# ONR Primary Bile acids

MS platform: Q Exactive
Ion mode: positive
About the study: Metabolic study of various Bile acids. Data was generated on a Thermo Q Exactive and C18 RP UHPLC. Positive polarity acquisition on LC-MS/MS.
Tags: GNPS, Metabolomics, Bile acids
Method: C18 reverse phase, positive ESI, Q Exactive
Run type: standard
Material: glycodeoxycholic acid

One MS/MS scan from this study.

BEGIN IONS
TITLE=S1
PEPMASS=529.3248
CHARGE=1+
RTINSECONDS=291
395.6831 3
396.2873 3 C24H39NNaO2+ (loss of C4H7NO4)
429.7153 4
511.3153 12 C28H44N2NaO5+ (loss of H2O)
520.6209 3
529.3251 100 C28H46N2NaO6+ (precursor)
END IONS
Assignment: Ion formula probably C28H46N2NaO6+.
